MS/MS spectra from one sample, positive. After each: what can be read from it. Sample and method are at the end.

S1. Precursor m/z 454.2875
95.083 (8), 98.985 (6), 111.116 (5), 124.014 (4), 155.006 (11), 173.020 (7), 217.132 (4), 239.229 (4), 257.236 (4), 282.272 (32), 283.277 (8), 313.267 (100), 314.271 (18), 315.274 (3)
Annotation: Losses from the precursor: C2H8NO4P to 313.267. Low-mass fragments fit 111.116 C8H15+. tR 396 s.

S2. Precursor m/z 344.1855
91.053 (8, C7H7+), 95.089 (8), 111.029 (10), 126.012 (9), 139.017 (17), 155.147 (8), 175.113 (16), 222.181 (35), 223.164 (7), 238.160 (7, C17H20N+), 239.143 (100, C17H19O+), 240.144 (13), 241.137 (9), 258.139 (8)
Annotation: Tentative composition C20H26NO4+. Confidence 0.86. tR 323 s.

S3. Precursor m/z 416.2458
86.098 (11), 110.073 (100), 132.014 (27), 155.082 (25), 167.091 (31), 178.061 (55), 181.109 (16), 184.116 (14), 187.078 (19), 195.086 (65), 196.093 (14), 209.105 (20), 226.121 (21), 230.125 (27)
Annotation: No confident match or formula. tR 305 s.

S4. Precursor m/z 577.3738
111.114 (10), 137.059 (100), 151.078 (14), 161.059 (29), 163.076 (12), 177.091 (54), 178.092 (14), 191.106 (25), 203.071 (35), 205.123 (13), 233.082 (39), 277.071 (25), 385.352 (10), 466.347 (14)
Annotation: Unassigned. tR 429 s.

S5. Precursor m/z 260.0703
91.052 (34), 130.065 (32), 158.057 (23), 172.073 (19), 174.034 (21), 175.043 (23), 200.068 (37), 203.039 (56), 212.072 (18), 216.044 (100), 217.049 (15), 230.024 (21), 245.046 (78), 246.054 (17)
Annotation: Not annotated. tR 374 s.

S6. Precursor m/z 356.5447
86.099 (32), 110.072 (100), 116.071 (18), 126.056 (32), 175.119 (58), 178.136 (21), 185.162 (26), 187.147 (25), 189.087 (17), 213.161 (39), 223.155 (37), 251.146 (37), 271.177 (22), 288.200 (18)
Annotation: Low-mass fragments fit 116.071 C5H10NO2+. tR 259 s.

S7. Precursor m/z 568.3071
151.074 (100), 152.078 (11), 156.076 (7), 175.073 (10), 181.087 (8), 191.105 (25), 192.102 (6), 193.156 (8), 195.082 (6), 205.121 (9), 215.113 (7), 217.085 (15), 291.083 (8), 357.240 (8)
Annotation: Tentative composition C29H46NO10+. A better scan would help confirm this. Some main peaks are unassigned, so the spectrum may be mixed. tR 345 s.

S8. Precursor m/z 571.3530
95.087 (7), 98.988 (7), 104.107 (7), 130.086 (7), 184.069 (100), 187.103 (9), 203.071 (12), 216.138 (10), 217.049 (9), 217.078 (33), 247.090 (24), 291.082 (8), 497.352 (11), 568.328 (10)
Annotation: Tentative composition C30H53NO7P+. The selected precursor is its M+1 isotope peak. tR 393 s.

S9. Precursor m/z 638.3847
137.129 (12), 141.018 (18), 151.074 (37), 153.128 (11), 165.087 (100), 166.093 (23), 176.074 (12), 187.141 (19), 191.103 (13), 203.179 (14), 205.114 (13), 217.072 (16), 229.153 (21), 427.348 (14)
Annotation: Tentative composition C34H56NO10+. A better scan would help confirm this. Some main peaks are unassigned, so the spectrum may be mixed. tR 363 s.

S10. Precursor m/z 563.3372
85.031 (21), 121.103 (39), 126.023 (57), 129.101 (21, C6H13N2O+), 135.121 (19), 136.074 (16), 144.103 (19), 159.091 (15, C10H11N2+), 241.197 (20, C15H29S+), 277.219 (39, C15H33O2S+), 437.344 (22, C23H49O7+), 438.324 (100, C22H48NO5S+), 439.324 (19), 563.338 (88, C27H51N2O8S+ (precursor))
Annotation: Tentative composition C27H51N2O8S+. A better scan would help confirm this. Confidence 0.69. tR 304 s.
Structure candidates for C27H50N2O8S [M+H]+, most likely first: C[N+](C)(C)CC(CC(=O)[O-])OC(=O)CCCCCCCC=CCCCCCCCC(=O)NCCS(=O)(=O)O (in silico) 11%; none of these 89%

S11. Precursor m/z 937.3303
299.138 (31, C17H19N2O3+), 300.142 (8), 457.171 (3), 462.268 (4), 464.279 (16, C29H38NO4+), 465.285 (9), 475.097 (3), 475.170 (100), 476.176 (32), 477.171 (5), 482.299 (4, C28H40N3O4+), 506.338 (3), 651.209 (3), 937.332 (3, C45H53N4O18+ (precursor))
Annotation: [M+H]+ of C45H52N4O18; a weak lead is Bilirubin diglucuronide, C=CC1=C(C)C(=Cc2[nH]c(Cc3[nH]c(C=C4NC(=O)C(C)=C4C=C)c(C)c3CCC(=O)OC3OC(C(=O)O)C(O)C(O)C3O)c(CCC(=O)OC3OC(C(=O)O)C(O)C(O)C3O)c2C)NC1=O or something close to it. Confidence 0.52. tR 299 s.
Structure candidates for C45H52N4O18 [M+H]+, most likely first: Bilirubin diglucuronide, C=CC1=C(C)C(=Cc2[nH]c(Cc3[nH]c(C=C4NC(=O)C(C)=C4C=C)c(C)c3CCC(=O)OC3OC(C(=O)O)C(O)C(O)C3O)c(CCC(=O)OC3OC(C(=O)O)C(O)C(O)C3O)c2C)NC1=O 30%; C=CC1=C(C)C(OC(=O)C2OC(O)C(O)C(O)C2O)=NC1=Cc1[nH]c(Cc2[nH]c(C=C3N=C(OC(=O)C4OC(O)C(O)C(O)C4O)C(C=C)=C3C)c(C)c2CCC(=O)O)c(CCC(=O)O)c1C 4%; none of these 66%

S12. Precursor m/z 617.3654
86.099 (30), 120.084 (30), 129.103 (34, C6H13N2O+), 217.131 (29), 229.162 (32), 233.164 (67, C14H21N2O+), 261.161 (100, C15H21N2O2+), 263.139 (40, C14H19N2O3+), 328.194 (31), 337.259 (33), 462.264 (94), 464.268 (35, C28H36N2O4+•), 480.282 (36), 554.236 (29)
Annotation: C31H49N6O7+; most likely C31H48N6O7 as [M+H]+. No structure assigned. A better scan would help confirm this. Confidence 0.81. tR 277 s.

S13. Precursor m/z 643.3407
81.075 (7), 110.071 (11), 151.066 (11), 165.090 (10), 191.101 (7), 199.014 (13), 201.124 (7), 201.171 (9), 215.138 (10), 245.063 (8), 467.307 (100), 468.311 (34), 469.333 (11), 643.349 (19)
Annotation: Tentative composition C34H52NaO10+. A better scan would help confirm this. Some main peaks are unassigned, so the spectrum may be mixed. tR 362 s.

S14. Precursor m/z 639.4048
93.070 (6, C7H9+), 110.977 (6), 140.070 (6), 149.131 (6), 165.090 (100, C10H13O2+), 166.101 (10), 229.187 (6), 341.202 (37), 343.217 (9), 391.282 (6, C24H39O4+), 427.361 (9), 428.354 (14), 463.275 (13), 578.354 (7)
Annotation: Tentative composition C35H59O10+. A better scan would help confirm this. Confidence 0.74. tR 406 s.

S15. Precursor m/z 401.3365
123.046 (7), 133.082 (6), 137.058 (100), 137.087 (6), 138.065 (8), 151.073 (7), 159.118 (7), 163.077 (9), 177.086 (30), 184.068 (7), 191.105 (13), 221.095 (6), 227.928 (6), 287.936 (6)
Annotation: Formula candidates: C22H45N2O4+, score 0.34. tR 431 s.

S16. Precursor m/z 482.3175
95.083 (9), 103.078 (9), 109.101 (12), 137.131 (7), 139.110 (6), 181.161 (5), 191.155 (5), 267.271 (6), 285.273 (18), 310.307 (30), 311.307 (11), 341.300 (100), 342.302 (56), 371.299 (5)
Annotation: Losses from the precursor: C2H8NO4P to 341.300. Low-mass fragments fit 109.101 C8H13+. tR 425 s.

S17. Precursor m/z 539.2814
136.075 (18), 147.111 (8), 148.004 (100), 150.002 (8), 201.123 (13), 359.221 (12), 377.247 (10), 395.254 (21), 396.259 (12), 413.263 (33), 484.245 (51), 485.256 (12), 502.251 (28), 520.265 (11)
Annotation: [M+Na]+ of C26H45NO7S; probably Taurocholic acid, CC(CCC(=O)NCCS(=O)(=O)O)C1CCC2C3C(O)CC4CC(O)CCC4(C)C3CC(O)C12C or a near isomer. The selected precursor is its M+1 isotope peak. Confidence 0.75. tR 274 s.

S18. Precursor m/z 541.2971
110.071 (20, C5H8N3+), 120.082 (39), 129.103 (15, C6H13N2O+), 138.092 (71, C8H12NO+), 140.105 (25), 147.115 (25), 148.004 (16), 207.151 (14), 235.146 (16, C18H19+), 251.172 (100), 252.176 (16), 263.137 (15), 279.169 (47, C15H23N2O3+), 457.298 (23)
Annotation: Tentative composition C29H41N4O6+. A better scan would help confirm this. Confidence 0.63. tR 307 s.

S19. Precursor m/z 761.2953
299.136 (100, C12H19N4O5+), 300.137 (19), 301.141 (2), 475.167 (36), 476.172 (10)
Annotation: [M+H]+ of C39H44N4O12; a weak lead is Bilirubin glucuronide, C=CC1=C(C)C(=Cc2[nH]c(Cc3[nH]c(C=C4NC(=O)C(C)=C4C=C)c(C)c3CCC(=O)O)c(CCC(=O)OC3OC(C(=O)O)C(O)C(O)C3O)c2C)NC1=O or something close to it. Class: Tetrapyrroles and derivatives. Confidence 0.53. tR 341 s.
Structure candidates for C39H44N4O12 [M+H]+, most likely first: Bilirubin glucuronide, C=CC1=C(C)C(=Cc2[nH]c(Cc3[nH]c(C=C4NC(=O)C(C)=C4C=C)c(C)c3CCC(=O)O)c(CCC(=O)OC3OC(C(=O)O)C(O)C(O)C3O)c2C)NC1=O 23%; mono(glucosyluronic acid)bilirubin, C=CC1=C(C)C(=Cc2[nH]c(Cc3[nH]c(C=C4NC(=O)C(C)=C4C=C)c(C)c3CCC(=O)OC3OC(C(=O)O)C(O)C(O)C3O)c(CCC(=O)O)c2C)NC1=O 21%; C=CC1=C(C)C(=Cc2[nH]c(Cc3[nH]c(C=C4NC(=O)C(C)=C4C=C)c(C)c3CCC(=O)O)c(CCC(=O)OC3C(O)C(O)OC(C(=O)O)C3O)c2C)NC1=O 3%; C=CC1=C(C)C(=Cc2[nH]c(Cc3[nH]c(C=C4NC(=O)C(C)=C4C=C)c(C)c3CCC(=O)O)c(CCC(=O)OC3C(O)OC(C(=O)O)C(O)C3O)c2C)NC1=O 3%; none of these 50%

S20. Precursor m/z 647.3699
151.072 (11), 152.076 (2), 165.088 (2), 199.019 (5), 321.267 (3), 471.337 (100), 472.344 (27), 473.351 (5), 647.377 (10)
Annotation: Tentative composition C34H56NaO10+. A better scan would help confirm this. Some main peaks are unassigned, so the spectrum may be mixed. tR 390 s.

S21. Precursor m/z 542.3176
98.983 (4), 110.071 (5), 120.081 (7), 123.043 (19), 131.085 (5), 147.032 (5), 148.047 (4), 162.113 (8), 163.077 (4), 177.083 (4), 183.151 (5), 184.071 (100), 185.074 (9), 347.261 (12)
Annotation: Low-mass fragments fit 162.113 C7H16NO3+, 131.085 C10H11+, 120.081 C8H10N+. tR 366 s.

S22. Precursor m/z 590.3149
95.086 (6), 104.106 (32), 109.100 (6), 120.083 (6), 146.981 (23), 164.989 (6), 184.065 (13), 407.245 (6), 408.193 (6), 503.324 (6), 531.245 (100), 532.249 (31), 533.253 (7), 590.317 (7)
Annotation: Low-mass fragments fit 104.106 C5H14NO+, 95.086 C7H11+. Often a marker: 104.106 (choline); isomers are possible. tR 388 s.

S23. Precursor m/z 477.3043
86.098 (11), 120.080 (12, C8H10N+), 129.103 (9, C6H13N2O+), 147.113 (9), 155.082 (9), 199.179 (100, C11H23N2O+), 200.182 (9), 218.147 (9), 227.174 (92), 228.176 (13), 284.124 (51, C12H18N3O5+), 369.211 (13), 397.208 (26), 468.242 (9)
Annotation: C23H42N4NaO5+; most likely C23H42N4O5 as [M+Na]+. No structure assigned. This ion alone may not settle the call. Confidence 0.71. tR 260 s.

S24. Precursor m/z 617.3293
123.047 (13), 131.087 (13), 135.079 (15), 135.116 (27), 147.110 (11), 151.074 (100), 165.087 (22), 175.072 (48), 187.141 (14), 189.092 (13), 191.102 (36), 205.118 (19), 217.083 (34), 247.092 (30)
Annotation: Tentative composition C34H49O10+. A better scan would help confirm this. Some main peaks are unassigned, so the spectrum may be mixed. tR 399 s.

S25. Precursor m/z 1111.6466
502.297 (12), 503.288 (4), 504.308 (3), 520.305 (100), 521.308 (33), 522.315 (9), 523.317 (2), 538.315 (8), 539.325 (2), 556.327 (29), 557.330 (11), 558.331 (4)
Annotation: Composition C58H99N2O14S2+; not identified further. This ion alone may not settle the call. Some main peaks are unassigned, so the spectrum may be mixed. tR 288 s.

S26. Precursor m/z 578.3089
126.022 (9, C2H8NO3S+), 136.073 (9, C6H11NNaO+), 148.003 (82), 364.157 (8), 416.285 (25), 417.303 (10, C23H45O4S+), 524.282 (52), 525.285 (22), 542.290 (100), 543.304 (28), 544.299 (12), 560.298 (25, C29H47NNaO6S+ (loss of H2O)), 561.306 (18, C29H48NNaO6S+•), 578.310 (27, C29H49NNaO7S+ (precursor))
Annotation: Tentative composition C29H49NNaO7S+. Class: Steroids and steroid derivatives. Confidence 0.54. tR 287 s.

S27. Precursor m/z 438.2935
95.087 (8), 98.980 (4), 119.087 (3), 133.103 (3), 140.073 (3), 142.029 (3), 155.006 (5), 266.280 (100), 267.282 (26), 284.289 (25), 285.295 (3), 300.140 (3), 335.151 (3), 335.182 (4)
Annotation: Composition C21H45NO6P+; not identified further. A better scan would help confirm this. tR 406 s.

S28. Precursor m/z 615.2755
136.076 (4, C8H10NO+), 151.077 (3), 159.096 (4), 199.020 (4), 203.175 (3), 227.114 (3), 243.113 (6, C14H15N2O2+), 285.081 (4, C10H13N4O6+), 285.120 (34), 286.122 (9), 299.134 (100, C12H19N4O5+), 300.138 (31), 313.150 (6, C13H21N4O5+), 317.145 (18, C12H21N4O6+)
Annotation: Tentative composition C34H39N4O7+. Confidence 0.62. tR 342 s.

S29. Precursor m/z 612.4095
137.060 (100, C8H9O2+), 138.063 (11), 141.021 (9), 161.062 (15), 163.079 (11), 177.091 (80, C11H13O2+), 191.106 (31, C12H15O2+), 207.138 (8, C13H19O2+), 221.014 (6), 233.092 (6), 277.070 (11, C14H13O6+), 319.232 (6), 401.338 (7, C27H45O2+), 466.342 (6)
Annotation: C33H58NO9+; most likely C33H54O9 as [M+NH4]+. No structure assigned. A better scan would help confirm this. Confidence 0.87. tR 429 s.

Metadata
Species: Mus musculus
Acquired on: maXis
Sample metadata: background: antibiotic treated (ampicillin, vancomycin, neomycin, metronidazole); treatment: gavage of phenylalanocholic, leucocholic and tyrosocholic acid mix; extract: methanol-water (7:3); method: C18 reverse phase, ESI positive, maXis Impact HD; material: ileum; health: healthy
Dataset: Antibiotic Mice All Tissue
Accession: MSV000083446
